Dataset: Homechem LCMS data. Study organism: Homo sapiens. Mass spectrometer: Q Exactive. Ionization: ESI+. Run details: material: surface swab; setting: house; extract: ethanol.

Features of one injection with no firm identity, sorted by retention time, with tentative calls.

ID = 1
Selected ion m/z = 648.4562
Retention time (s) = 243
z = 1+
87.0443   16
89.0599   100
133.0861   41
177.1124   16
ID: Ion C30H66NO13+, likely [M+NH4]+ of C30H62O13; structure open. Likely class: Organooxygen compounds. Confidence 0.78.
Peak assignments: 87.0443: C4H7O2+; 89.0599: C4H9O2+; 133.0861: C6H13O3+; 177.1124: C8H17O4+
Ranked candidates for C30H62O13 [M+NH4]+: CC(CO)OCC(C)OCC(C)OCC(C)OCC(C)OCC(C)OCCOCCOCCOCCOCCOCCO (in silico) (10%); CCCCCCOCCOCCOCCOCCOCCOCCOCCOCCOCCOCCOCCOCCO (3%); other (87%)

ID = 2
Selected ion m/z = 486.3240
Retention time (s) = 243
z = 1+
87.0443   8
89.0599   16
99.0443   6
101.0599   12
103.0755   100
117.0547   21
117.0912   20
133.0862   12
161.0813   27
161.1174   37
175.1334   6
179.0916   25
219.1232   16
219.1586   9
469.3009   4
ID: Low-mass fragments fit 161.1174 C8H17O3+, 161.0813 C7H13O4+, 133.0862 C6H13O3+, 117.0912 C6H13O2+, 117.0547 C5H9O3+, 103.0755 C5H11O2+, 101.0599 C5H9O2+, 99.0443 C5H7O2+, 89.0599 C4H9O2+, 87.0443 C4H7O2+. Commonly read as 89.0599 (polyethylene glycol unit), though other structures fit.

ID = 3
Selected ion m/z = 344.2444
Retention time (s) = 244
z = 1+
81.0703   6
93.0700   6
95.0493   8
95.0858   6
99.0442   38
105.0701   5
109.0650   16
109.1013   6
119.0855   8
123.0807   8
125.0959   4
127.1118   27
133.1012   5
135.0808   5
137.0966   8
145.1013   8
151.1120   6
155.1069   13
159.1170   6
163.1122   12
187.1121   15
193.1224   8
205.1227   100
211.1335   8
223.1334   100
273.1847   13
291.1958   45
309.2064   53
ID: Best ion formula, uncertain: C18H34NO5+. Confidence 0.56.
Peak assignments: 81.0703: C6H9+; 93.0700: C7H9+; 95.0493: C6H7O+; 95.0858: C7H11+; 99.0442: C5H7O2+; 105.0701: C8H9+; 109.0650: C7H9O+; 109.1013: C8H13+; 119.0855: C9H11+; 123.0807: C8H11O+; 125.0959: C8H13O+; 127.1118: C8H15O+; 133.1012: C10H13+; 135.0808: C9H11O+; 137.0966: C9H13O+; 145.1013: C11H13+; 151.1120: C10H15O+; 155.1069: C9H15O2+; 159.1170: C12H15+; 163.1122: C11H15O+; 187.1121: C13H15O+; 211.1335: C12H19O3+; 273.1847: C18H25O2+ (H9NO3 lost); 291.1958: C18H27O3+ (2 H2O + NH3 lost); 309.2064: C18H29O4+ (H2O + NH3 lost)

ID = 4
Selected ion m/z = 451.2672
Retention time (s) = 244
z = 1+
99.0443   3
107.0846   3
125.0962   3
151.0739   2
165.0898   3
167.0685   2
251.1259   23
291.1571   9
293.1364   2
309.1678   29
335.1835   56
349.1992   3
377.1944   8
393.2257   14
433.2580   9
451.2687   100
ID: Candidate ion formulas, none certain: C23H40NaO7+ (score 0.55, explains 90%). If right, neutral C23H40O7, [M+Na]+. If C23H40NaO7+: fragments: 433.2580 C23H38NaO6+, 393.2257 C20H34NaO6+, 377.1944 C19H30NaO6+, 349.1992 C18H30NaO5+, 335.1835 C17H28NaO5+, 309.1678 C15H26NaO5+, 293.1364 C14H22NaO5+, 291.1571 C15H24NaO4+, 251.1259 C12H20NaO4+, 167.0685 C7H12NaO3+, 165.0898 C8H14NaO2+, 151.0739 C7H12NaO2+, 125.0962 C8H13O+, 99.0443 C5H7O2+.

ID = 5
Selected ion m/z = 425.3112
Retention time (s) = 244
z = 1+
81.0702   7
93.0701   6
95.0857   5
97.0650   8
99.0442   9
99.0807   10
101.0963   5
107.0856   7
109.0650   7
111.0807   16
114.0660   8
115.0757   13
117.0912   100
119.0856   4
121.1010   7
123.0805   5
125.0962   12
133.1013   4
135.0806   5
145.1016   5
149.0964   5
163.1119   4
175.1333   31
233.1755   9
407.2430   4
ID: Likely PPG (7), CC(O)COC(C)COC(C)COC(C)COC(C)COC(C)COC(C)CO or a close isomer (C21H44O8, [M+H]+). Likely class: Organooxygen compounds. Confidence 0.80.
Peak assignments: 81.0702: C6H9+; 93.0701: C7H9+; 95.0857: C7H11+; 97.0650: C6H9O+; 99.0442: C5H7O2+; 99.0807: C6H11O+; 101.0963: C6H13O+; 107.0856: C8H11+; 109.0650: C7H9O+; 111.0807: C7H11O+; 115.0757: C6H11O2+; 117.0912: C6H13O2+; 119.0856: C9H11+; 121.1010: C9H13+; 123.0805: C8H11O+; 125.0962: C8H13O+; 133.1013: C10H13+; 135.0806: C9H11O+; 145.1016: C11H13+; 149.0964: C10H13O+; 163.1119: C11H15O+; 175.1333: C9H19O3+; 233.1755: C12H25O4+
Ranked candidates for C21H44O8 [M+H]+: PPG (7), CC(O)COC(C)COC(C)COC(C)COC(C)COC(C)COC(C)CO (29%); CC(O)COCC(C)OCC(C)OCC(C)OCC(C)OCC(C)OCC(C)O (5%); OCCCOCCCOCCCOCCCOCCCOCCCOCCCO (4%); other (62%)

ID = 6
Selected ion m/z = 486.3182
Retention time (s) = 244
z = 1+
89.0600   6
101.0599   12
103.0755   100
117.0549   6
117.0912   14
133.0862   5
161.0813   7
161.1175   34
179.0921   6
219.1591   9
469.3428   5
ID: Best ion formula, uncertain: C24H44N3O7+. This spectrum alone may not be enough to confirm it. Confidence 0.60.
Peak assignments: 101.0599: C5H9O2+; 103.0755: C5H11O2+; 117.0549: C5H9O3+; 117.0912: C6H13O2+; 161.0813: C7H13O4+; 161.1175: C8H17O3+; 179.0921: C7H15O5+; 219.1591: C11H23O4+

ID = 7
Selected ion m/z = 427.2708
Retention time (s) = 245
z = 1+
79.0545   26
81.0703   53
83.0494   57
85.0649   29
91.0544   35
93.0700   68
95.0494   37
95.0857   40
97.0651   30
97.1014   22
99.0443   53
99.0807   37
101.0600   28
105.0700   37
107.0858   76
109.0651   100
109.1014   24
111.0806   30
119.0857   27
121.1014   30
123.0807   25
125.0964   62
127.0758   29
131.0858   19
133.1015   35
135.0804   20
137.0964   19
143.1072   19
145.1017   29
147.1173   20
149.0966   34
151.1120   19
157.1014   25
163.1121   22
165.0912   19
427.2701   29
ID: Candidate ion formulas, none certain: C23H39O7+ (score 0.54, explains 100%). If C23H39O7+: fragment formulas: 165.0912 C10H13O2+, 163.1121 C11H15O+, 157.1014 C12H13+, 151.1120 C10H15O+, 149.0966 C10H13O+, 147.1173 C11H15+, 145.1017 C11H13+, 143.1072 C8H15O2+, 137.0964 C9H13O+, 135.0804 C9H11O+, 133.1015 C10H13+, 131.0858 C10H11+, 127.0758 C7H11O2+, 125.0964 C8H13O+, 123.0807 C8H11O+, 121.1014 C9H13+, 119.0857 C9H11+, 111.0806 C7H11O+, 109.1014 C8H13+, 109.0651 C7H9O+, 107.0858 C8H11+, 105.0700 C8H9+, 101.0600 C5H9O2+, 99.0807 C6H11O+, 99.0443 C5H7O2+, 97.1014 C7H13+, 97.0651 C6H9O+, 95.0857 C7H11+, 95.0494 C6H7O+, 93.0700 C7H9+, 91.0544 C7H7+, 85.0649 C5H9O+, 83.0494 C5H7O+, 81.0703 C6H9+, 79.0545 C6H7+. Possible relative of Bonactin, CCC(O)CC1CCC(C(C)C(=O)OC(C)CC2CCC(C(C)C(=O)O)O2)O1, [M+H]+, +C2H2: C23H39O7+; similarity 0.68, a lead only.

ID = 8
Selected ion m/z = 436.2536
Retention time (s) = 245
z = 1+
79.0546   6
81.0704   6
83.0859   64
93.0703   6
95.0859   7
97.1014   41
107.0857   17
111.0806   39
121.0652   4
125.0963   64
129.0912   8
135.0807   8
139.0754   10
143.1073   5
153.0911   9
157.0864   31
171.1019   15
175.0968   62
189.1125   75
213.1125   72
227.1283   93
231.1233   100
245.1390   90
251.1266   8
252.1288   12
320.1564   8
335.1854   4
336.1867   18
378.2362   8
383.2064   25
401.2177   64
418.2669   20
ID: Best ion formula, uncertain: C20H38NO9+.
Peak assignments: 79.0546: C6H7+; 81.0704: C6H9+; 83.0859: C6H11+; 93.0703: C7H9+; 95.0859: C7H11+; 97.1014: C7H13+; 107.0857: C8H11+; 111.0806: C7H11O+; 121.0652: C8H9O+; 125.0963: C8H13O+; 129.0912: C7H13O2+; 135.0807: C9H11O+; 139.0754: C8H11O2+; 143.1073: C8H15O2+; 153.0911: C9H13O2+; 157.0864: C8H13O3+; 171.1019: C9H15O3+; 175.0968: C8H15O4+; 189.1125: C9H17O4+; 213.1125: C11H17O4+; 227.1283: C12H19O4+; 231.1233: C11H19O5+; 245.1390: C12H21O5+; 335.1854: C19H27O5+; 383.2064: C20H31O7+ (2 H2O + NH3 lost); 401.2177: C20H33O8+ (H2O + NH3 lost)

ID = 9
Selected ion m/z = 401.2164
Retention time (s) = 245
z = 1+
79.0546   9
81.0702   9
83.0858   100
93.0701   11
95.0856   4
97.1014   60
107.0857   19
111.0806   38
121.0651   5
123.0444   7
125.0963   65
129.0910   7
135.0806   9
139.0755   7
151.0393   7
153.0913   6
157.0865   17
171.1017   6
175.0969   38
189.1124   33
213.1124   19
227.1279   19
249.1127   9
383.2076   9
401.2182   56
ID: Best ion formula, uncertain: C20H33O8+. Confidence 0.70.
Peak assignments: 79.0546: C6H7+; 81.0702: C6H9+; 83.0858: C6H11+; 93.0701: C7H9+; 95.0856: C7H11+; 97.1014: C7H13+; 107.0857: C8H11+; 111.0806: C7H11O+; 121.0651: C8H9O+; 123.0444: C7H7O2+; 125.0963: C8H13O+; 129.0910: C7H13O2+; 135.0806: C9H11O+; 139.0755: C8H11O2+; 151.0393: C8H7O3+; 153.0913: C9H13O2+; 157.0865: C8H13O3+; 171.1017: C9H15O3+; 175.0969: C8H15O4+; 189.1124: C9H17O4+; 213.1124: C11H17O4+; 227.1279: C12H19O4+; 383.2076: C20H31O7+ (H2O lost); 401.2182: C20H33O8+ (precursor)

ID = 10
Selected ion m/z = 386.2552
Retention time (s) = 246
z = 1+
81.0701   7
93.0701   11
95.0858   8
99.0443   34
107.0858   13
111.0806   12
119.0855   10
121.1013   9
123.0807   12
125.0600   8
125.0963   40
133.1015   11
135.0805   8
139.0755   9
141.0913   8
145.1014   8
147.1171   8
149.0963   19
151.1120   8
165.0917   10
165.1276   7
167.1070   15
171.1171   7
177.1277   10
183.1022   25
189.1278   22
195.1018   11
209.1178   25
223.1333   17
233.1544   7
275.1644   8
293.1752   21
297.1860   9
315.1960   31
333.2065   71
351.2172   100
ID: Best ion formula, uncertain: C20H36NO6+. Confidence 0.85.
Peak assignments: 81.0701: C6H9+; 93.0701: C7H9+; 95.0858: C7H11+; 99.0443: C5H7O2+; 107.0858: C8H11+; 111.0806: C7H11O+; 119.0855: C9H11+; 121.1013: C9H13+; 123.0807: C8H11O+; 125.0600: C7H9O2+; 125.0963: C8H13O+; 133.1015: C10H13+; 135.0805: C9H11O+; 139.0755: C8H11O2+; 141.0913: C8H13O2+; 145.1014: C11H13+; 147.1171: C11H15+; 149.0963: C10H13O+; 151.1120: C10H15O+; 165.0917: C10H13O2+; 165.1276: C11H17O+; 167.1070: C10H15O2+; 171.1171: C13H15+; 177.1277: C12H17O+; 183.1022: C10H15O3+; 189.1278: C13H17O+; 195.1018: C11H15O3+; 209.1178: C12H17O3+; 223.1333: C13H19O3+; 275.1644: C17H23O3+; 293.1752: C17H25O4+ (C3H11NO2 lost); 297.1860: C20H25O2+ (H11NO4 lost); 315.1960: C20H27O3+ (H9NO3 lost); 333.2065: C20H29O4+ (2 H2O + NH3 lost); 351.2172: C20H31O5+ (H2O + NH3 lost)

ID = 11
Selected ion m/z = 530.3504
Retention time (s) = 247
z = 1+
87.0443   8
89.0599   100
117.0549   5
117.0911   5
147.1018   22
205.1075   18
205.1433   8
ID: Low-mass fragments fit 147.1018 C7H15O3+, 117.0911 C6H13O2+, 89.0599 C4H9O2+, 87.0443 C4H7O2+. Commonly read as 89.0599 (polyethylene glycol unit), though other structures fit. Candidate ion formulas, none certain: C31H48NO6+ (score 0.35, explains 100%).

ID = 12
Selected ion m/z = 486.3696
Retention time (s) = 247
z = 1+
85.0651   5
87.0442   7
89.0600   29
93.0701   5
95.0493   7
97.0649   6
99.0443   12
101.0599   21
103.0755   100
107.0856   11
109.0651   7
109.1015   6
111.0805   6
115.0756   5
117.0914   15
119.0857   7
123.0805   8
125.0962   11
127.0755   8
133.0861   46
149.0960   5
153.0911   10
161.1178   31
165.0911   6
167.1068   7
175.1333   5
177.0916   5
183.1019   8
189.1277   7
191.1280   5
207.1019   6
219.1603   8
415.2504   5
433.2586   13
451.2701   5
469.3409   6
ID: Low-mass fragments fit 161.1178 C8H17O3+, 133.0861 C6H13O3+, 127.0755 C7H11O2+, 125.0962 C8H13O+, 123.0805 C8H11O+, 119.0857 C9H11+, 117.0914 C6H13O2+, 115.0756 C6H11O2+, 111.0805 C7H11O+, 109.1015 C8H13+, 109.0651 C7H9O+, 107.0856 C8H11+, 103.0755 C5H11O2+, 101.0599 C5H9O2+, 99.0443 C5H7O2+, 97.0649 C6H9O+, 95.0493 C6H7O+, 89.0600 C4H9O2+, 87.0442 C4H7O2+, 85.0651 C5H9O+. Commonly read as 133.0861 (polyethylene glycol unit), 89.0600 (polyethylene glycol unit), though other structures fit.

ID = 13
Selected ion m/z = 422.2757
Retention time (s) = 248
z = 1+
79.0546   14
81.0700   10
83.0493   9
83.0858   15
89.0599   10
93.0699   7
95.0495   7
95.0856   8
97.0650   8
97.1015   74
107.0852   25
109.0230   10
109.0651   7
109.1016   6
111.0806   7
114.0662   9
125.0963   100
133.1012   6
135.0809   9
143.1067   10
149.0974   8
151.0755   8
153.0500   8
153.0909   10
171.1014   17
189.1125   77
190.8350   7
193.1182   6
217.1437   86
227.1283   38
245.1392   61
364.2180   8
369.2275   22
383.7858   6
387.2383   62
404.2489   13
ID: Best ion formula, uncertain: C20H40NO8+.
Peak assignments: 79.0546: C6H7+; 81.0700: C6H9+; 83.0493: C5H7O+; 83.0858: C6H11+; 89.0599: C4H9O2+; 93.0699: C7H9+; 95.0495: C6H7O+; 95.0856: C7H11+; 97.0650: C6H9O+; 97.1015: C7H13+; 107.0852: C8H11+; 109.0651: C7H9O+; 109.1016: C8H13+; 111.0806: C7H11O+; 125.0963: C8H13O+; 133.1012: C10H13+; 135.0809: C9H11O+; 143.1067: C8H15O2+; 149.0974: C10H13O+; 151.0755: C9H11O2+; 153.0909: C9H13O2+; 171.1014: C9H15O3+; 189.1125: C9H17O4+; 217.1437: C11H21O4+; 227.1283: C12H19O4+; 245.1392: C12H21O5+; 369.2275: C20H33O6+ (2 H2O + NH3 lost); 387.2383: C20H35O7+ (H2O + NH3 lost)

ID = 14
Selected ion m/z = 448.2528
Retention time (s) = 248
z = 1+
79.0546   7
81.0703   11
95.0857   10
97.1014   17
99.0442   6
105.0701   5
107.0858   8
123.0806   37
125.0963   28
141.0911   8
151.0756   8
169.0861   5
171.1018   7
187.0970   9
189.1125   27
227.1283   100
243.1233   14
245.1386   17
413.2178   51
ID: Best ion formula, uncertain: C21H38NO9+.
Peak assignments: 79.0546: C6H7+; 81.0703: C6H9+; 95.0857: C7H11+; 97.1014: C7H13+; 99.0442: C5H7O2+; 105.0701: C8H9+; 107.0858: C8H11+; 123.0806: C8H11O+; 125.0963: C8H13O+; 141.0911: C8H13O2+; 151.0756: C9H11O2+; 169.0861: C9H13O3+; 171.1018: C9H15O3+; 187.0970: C9H15O4+; 189.1125: C9H17O4+; 227.1283: C12H19O4+; 243.1233: C12H19O5+; 245.1386: C12H21O5+; 413.2178: C21H33O8+ (H2O + NH3 lost)

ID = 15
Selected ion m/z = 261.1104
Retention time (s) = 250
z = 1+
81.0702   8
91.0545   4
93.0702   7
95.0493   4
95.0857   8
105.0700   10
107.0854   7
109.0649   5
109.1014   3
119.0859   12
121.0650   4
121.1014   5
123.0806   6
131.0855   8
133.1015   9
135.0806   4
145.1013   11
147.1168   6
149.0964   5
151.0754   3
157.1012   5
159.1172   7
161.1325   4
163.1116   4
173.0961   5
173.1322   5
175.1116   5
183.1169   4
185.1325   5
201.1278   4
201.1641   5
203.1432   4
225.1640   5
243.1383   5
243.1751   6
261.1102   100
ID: Ion C13H18NaO4+, likely [M+Na]+ of C13H18O4; structure open. Confidence 0.80.
Peak assignments: 81.0702: C6H9+; 91.0545: C7H7+; 93.0702: C7H9+; 95.0493: C6H7O+; 95.0857: C7H11+; 105.0700: C8H9+; 107.0854: C8H11+; 109.0649: C7H9O+; 109.1014: C8H13+; 119.0859: C9H11+; 121.0650: C8H9O+; 121.1014: C9H13+; 123.0806: C8H11O+; 131.0855: C10H11+; 133.1015: C10H13+; 135.0806: C9H11O+; 145.1013: C11H13+; 147.1168: C11H15+; 149.0964: C10H13O+; 151.0754: C9H11O2+; 157.1012: C12H13+; 159.1172: C12H15+; 163.1116: C11H15O+ (C2H3NaO3 lost); 173.0961: C12H13O+ (CH5NaO3 lost); 175.1116: C12H15O+ (CH3NaO3 lost); 261.1102: C13H18NaO4+ (precursor)
